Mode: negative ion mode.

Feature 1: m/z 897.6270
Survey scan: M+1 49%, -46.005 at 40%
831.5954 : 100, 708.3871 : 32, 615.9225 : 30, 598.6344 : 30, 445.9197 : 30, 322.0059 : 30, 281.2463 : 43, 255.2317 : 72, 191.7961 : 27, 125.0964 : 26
Ion formula probably C47H91N2NaO10P-. Another ion of the same compound would help confirm this. Estimated probability 0.55. tR 8.2 min. Collision energy 35.
Annotated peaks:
  125.0964 C8H13O-
  255.2317 C16H31O2-

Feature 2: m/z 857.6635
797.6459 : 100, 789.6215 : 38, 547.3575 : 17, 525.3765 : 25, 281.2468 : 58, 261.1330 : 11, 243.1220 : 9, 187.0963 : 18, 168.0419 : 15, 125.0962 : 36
Ion formula probably C48H92N2O8P-. The selected precursor is its M+2 isotope peak. Estimated probability 0.71. The spectrum may be mixed. tR 8.6 min. Collision energy 35.

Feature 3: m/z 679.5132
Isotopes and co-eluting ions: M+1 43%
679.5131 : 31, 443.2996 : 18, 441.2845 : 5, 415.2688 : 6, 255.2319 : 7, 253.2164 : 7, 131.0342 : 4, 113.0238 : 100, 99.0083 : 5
C40H71O8-; most likely C40H72O8 as [M-H]-. No structure assigned. Class: Glycerolipids. Estimated probability 0.96. tR 6.6 min. Collision energy 35.
Annotated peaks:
  99.0083 C4H3O3-
  113.0238 C5H5O3-
  131.0342 C5H7O4-
  253.2164 C16H29O2-
  255.2319 C16H31O2-
  415.2688 C22H39O7-
  441.2845 C24H41O7-
  443.2996 C24H43O7-
  679.5131 precursor

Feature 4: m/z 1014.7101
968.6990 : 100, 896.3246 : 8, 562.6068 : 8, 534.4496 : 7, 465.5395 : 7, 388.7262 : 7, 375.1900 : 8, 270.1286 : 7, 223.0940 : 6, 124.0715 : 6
Ion formula probably C59H101NO10P-. A better scan would help confirm this. Estimated probability 0.72. tR 8.2 min. Collision energy 35.
Annotated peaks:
  270.1286 C20H16N-
  465.5395 C33H69-
  968.6990 C58H99NO8P- (CH2O2 lost)

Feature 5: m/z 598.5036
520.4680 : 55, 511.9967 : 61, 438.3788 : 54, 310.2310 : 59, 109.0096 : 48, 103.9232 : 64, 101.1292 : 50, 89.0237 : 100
Ion formula probably C35H68NO6-. A better scan would help confirm this. tR 6.8 min. Collision energy 35.

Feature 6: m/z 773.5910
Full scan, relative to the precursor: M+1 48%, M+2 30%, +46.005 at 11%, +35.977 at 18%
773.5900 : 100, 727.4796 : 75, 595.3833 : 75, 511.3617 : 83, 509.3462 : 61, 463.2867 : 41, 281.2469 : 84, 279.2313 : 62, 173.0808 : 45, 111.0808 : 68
Ion formula probably C47H81O8-. tR 7.6 min. Collision energy 35.
Annotated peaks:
  111.0808 C7H11O-
  173.0808 C8H13O4-
  279.2313 C18H31O2-
  281.2469 C18H33O2-
  509.3462 C29H49O7-
  511.3617 C29H51O7-
  773.5900 precursor

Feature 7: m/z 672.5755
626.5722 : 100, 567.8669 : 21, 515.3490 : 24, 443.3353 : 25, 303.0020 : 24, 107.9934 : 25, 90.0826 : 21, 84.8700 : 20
Ion formula probably C39H78NO7-. Estimated probability 0.75. tR 8.6 min. Collision energy 35.
Annotated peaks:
  107.9934 CH2NO5-
  443.3353 C25H47O6-
  626.5722 C38H76NO5- (CH2O2 lost)

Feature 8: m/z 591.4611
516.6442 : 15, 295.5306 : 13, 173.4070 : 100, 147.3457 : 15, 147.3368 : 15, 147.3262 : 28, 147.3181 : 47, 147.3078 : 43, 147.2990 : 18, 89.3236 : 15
The ion is C36H63O6-. A better scan would help confirm this. Much of the strong signal is not assigned to this ion. tR 7.3 min. Collision energy 35.

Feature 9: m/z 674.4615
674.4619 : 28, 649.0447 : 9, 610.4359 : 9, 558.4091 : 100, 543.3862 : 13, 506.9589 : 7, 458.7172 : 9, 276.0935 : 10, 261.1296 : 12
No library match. Formula candidates: C39H64NO8- (73% of fragment height). tR 8.5 min. Collision energy 35.

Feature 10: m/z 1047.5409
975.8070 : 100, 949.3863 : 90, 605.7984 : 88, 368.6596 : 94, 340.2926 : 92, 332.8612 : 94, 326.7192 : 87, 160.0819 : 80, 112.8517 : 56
Ion formula probably C51H83O22-. Much of the strong signal is not assigned to this ion. tR 7.4 min. Collision energy 35.

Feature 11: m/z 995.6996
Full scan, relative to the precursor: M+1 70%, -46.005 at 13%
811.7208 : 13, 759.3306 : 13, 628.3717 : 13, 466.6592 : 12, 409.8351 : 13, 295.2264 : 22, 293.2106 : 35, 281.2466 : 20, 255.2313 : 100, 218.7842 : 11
Ion formula probably C56H100O12P-. A better scan would help confirm this. Estimated probability 0.70. tR 6.3 min. Collision energy 35.
Annotated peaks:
  255.2313 C16H31O2-
  281.2466 C18H33O2-
  293.2106 C18H29O3-
  295.2264 C18H31O3-

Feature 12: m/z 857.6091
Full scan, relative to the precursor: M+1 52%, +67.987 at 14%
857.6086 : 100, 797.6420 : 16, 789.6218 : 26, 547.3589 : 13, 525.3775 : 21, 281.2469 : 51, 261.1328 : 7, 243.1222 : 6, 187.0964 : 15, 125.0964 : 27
Ion formula probably C49H86NaO10-. tR 8.5 min. Collision energy 35.
Annotated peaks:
  125.0964 C8H13O-
  187.0964 C9H15O4-
  857.6086 precursor

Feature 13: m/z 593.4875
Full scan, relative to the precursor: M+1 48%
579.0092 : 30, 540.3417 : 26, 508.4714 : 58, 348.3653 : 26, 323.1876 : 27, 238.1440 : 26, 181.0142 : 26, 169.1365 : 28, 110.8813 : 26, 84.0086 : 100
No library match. Formula candidates: C35H65N2O5- (67% of fragment height). tR 6.7 min. Collision energy 35.

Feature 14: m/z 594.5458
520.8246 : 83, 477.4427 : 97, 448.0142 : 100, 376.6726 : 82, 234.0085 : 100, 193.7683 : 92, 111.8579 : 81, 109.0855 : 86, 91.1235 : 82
Ion formula probably C37H72NO4-. Another ion of the same compound would help confirm this. Much of the strong signal is not assigned to this ion. tR 8.5 min. Collision energy 35.

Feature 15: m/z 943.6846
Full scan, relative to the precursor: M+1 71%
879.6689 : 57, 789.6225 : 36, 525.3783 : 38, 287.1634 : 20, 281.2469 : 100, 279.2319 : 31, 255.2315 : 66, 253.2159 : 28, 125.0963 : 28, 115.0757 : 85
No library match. Formula: undetermined. Mass differences fit CH2O2 + H2O to 879.6689. tR 8.4 min. Collision energy 35.

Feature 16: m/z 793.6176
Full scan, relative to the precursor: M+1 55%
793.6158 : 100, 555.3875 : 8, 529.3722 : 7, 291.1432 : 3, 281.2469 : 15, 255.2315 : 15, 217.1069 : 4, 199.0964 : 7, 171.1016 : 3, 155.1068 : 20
Ion formula probably C47H85O9-. tR 6.7 min. Collision energy 35.
Annotated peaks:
  155.1068 C9H15O2-
  171.1016 C9H15O3-
  199.0964 C10H15O4-
  217.1069 C10H17O5-
  255.2315 C16H31O2-
  281.2469 C18H33O2-
  291.1432 C13H23O7-
  529.3722 C29H53O8-
  555.3875 C31H55O8-
  793.6158 precursor

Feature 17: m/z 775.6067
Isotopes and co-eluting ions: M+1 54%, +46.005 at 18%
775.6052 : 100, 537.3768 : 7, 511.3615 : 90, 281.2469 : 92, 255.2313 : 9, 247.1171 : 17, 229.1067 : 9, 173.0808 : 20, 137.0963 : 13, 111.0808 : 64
Ion formula probably C47H83O8-. tR 8.2 min. Collision energy 35.
Annotated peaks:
  111.0808 C7H11O-
  137.0963 C9H13O-
  173.0808 C8H13O4-
  229.1067 C11H17O5-
  247.1171 C11H19O6-
  255.2313 C16H31O2-
  281.2469 C18H33O2-
  511.3615 C29H51O7-
  537.3768 C31H53O7-
  775.6052 precursor

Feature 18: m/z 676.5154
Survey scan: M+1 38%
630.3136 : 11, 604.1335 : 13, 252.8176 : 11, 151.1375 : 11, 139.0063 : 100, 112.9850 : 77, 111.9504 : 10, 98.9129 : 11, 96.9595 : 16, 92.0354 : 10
The ion is C38H71NNaO7-. Another ion of the same compound would help confirm this. Much of the strong signal is not assigned to this ion. tR 7.8 min. Collision energy 35.

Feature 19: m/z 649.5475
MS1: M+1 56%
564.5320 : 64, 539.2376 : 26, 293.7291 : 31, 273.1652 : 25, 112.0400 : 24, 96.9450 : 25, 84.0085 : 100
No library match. Formula: undetermined. tR 8.5 min. Collision energy 35.

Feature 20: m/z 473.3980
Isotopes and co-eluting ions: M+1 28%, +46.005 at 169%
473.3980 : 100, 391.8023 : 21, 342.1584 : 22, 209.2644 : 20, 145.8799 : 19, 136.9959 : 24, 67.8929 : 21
Ion formula probably C31H53O3-. Another ion of the same compound would help confirm this. Much of the strong signal is not assigned to this ion. tR 7.5 min. Collision energy 35.

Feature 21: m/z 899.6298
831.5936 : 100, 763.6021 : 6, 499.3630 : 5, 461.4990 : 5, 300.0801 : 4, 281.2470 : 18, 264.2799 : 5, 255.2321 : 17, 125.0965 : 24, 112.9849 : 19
Ion formula probably C51H86F3O9-. Another ion of the same compound would help confirm this. Estimated probability 0.78. The spectrum may be mixed. tR 8.3 min. Collision energy 35.
Annotated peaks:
  112.9849 C2F3O2-
  125.0965 C8H13O-
  255.2321 C16H31O2-

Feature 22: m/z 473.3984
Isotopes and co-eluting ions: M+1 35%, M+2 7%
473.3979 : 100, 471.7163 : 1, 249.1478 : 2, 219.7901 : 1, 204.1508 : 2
C31H53O3-; most likely C31H54O3 as [M-H]-. No structure assigned. Class: Benzene and substituted derivatives. Estimated probability 0.70. tR 8.3 min. Collision energy 35.
Annotated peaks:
  249.1478 C15H21O3-
  473.3979 precursor
Chance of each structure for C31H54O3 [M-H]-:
  hexadecyl 3,5-ditert-butyl-4-hydroxybenzoate, CCCCCCCCCCCCCCCCOC(=O)c1cc(C(C)(C)C)c(O)c(C(C)(C)C)c1 (0.36)
  hexadecan-7-yl 3,5-dibutyl-4-hydroxybenzoate, CCCCCCCCCC(CCCCCC)OC(=O)c1cc(CCCC)c(O)c(CCCC)c1 (0.10)
  hexadecyl 4-hydroxy-3,5-bis(2-methylpropyl)benzoate, CCCCCCCCCCCCCCCCOC(=O)c1cc(CC(C)C)c(O)c(CC(C)C)c1 (0.05)
  other (0.49)

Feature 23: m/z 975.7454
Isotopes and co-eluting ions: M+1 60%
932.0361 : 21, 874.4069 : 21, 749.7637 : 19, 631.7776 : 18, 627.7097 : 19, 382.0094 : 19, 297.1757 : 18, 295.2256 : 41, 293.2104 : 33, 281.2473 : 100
Ion formula probably C65H99O6-. A better scan would help confirm this. Much of the strong signal is not assigned to this ion. tR 8.6 min. Collision energy 35.

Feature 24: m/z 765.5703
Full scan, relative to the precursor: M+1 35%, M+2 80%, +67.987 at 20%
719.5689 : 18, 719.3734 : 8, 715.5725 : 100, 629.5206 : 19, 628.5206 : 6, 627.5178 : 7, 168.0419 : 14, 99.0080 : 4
A weak lead: SM 36:1;O2, C41H83N2O6P, [M+Cl]-. Estimated probability 0.63. tR 7.4 min. Collision energy 35.
Annotated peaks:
  99.0080 C4H3O3-

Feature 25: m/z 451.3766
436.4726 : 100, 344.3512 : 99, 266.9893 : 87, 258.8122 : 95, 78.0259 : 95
Ion formula probably C28H51O4-. A better scan would help confirm this. Much of the strong signal is not assigned to this ion. The spectrum may be mixed. tR 6.6 min. Collision energy 35.

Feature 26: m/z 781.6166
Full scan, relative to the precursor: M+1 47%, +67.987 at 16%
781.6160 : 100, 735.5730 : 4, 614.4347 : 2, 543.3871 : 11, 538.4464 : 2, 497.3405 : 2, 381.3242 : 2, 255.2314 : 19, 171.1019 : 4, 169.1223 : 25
Ion formula probably C46H83O9-. tR 7.0 min. Collision energy 35.

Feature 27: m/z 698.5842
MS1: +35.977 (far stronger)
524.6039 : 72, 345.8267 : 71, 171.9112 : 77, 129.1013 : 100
Reads as inorganic or metal-containing ion. Estimated probability 0.65. tR 6.7 min. Collision energy 35.

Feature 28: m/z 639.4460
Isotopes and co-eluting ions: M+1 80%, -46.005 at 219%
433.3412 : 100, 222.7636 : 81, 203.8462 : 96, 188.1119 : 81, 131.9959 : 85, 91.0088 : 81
Ion formula probably C36H63O9-. A better scan would help confirm this. Much of the strong signal is not assigned to this ion. tR 6.9 min. Collision energy 35.

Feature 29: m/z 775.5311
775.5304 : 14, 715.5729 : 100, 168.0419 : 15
The ion is C43H76NaO10-. Another ion of the same compound would help confirm this. Much of the strong signal is not assigned to this ion. The spectrum may be mixed. tR 7.5 min. Collision energy 35.

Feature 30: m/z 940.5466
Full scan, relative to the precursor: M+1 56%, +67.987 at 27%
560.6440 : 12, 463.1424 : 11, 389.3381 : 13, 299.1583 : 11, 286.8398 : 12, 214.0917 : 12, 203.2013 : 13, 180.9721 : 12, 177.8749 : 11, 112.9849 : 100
Ion formula probably C52H78NO14-. A better scan would help confirm this. Much of the strong signal is not assigned to this ion. tR 7.5 min. Collision energy 35.

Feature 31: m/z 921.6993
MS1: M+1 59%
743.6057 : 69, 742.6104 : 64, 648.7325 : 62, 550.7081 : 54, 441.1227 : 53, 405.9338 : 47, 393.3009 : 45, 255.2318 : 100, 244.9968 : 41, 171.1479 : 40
Ion formula probably C61H93O6-. tR 7.9 min. Collision energy 35.

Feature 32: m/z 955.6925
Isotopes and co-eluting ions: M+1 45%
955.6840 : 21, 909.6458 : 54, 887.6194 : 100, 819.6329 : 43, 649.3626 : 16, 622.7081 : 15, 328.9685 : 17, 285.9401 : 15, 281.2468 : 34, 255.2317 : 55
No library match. Formula: undetermined. Mass differences fit C2H6O to 909.6458. tR 7.1 min. Collision energy 35.

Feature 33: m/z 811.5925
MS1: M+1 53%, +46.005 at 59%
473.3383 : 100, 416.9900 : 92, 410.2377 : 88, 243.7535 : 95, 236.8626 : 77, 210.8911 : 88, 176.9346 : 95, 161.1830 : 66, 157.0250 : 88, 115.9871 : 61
Ion formula probably C43H85N2NaO8P-. Another ion of the same compound would help confirm this. tR 7.9 min. Collision energy 35.

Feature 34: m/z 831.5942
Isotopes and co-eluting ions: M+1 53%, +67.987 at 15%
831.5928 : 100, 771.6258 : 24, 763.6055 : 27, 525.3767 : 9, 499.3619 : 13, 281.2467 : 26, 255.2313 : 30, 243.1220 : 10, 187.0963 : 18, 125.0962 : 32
Ion formula probably C47H84NaO10-. tR 8.5 min. Collision energy 35.
Annotated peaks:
  125.0962 C8H13O-
  255.2313 C16H31O2-
  831.5928 precursor

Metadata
Sample origin: Homo sapiens
Acquired on: Obitrap ID-X Tribrid
Clinical group: deceased body donor
Material: tibial bone
Method: HILIC, negative ESI, metabolomics
Decomposition stage: Fresh
Time: 2-10 days (fresh, pre-placement)
Study: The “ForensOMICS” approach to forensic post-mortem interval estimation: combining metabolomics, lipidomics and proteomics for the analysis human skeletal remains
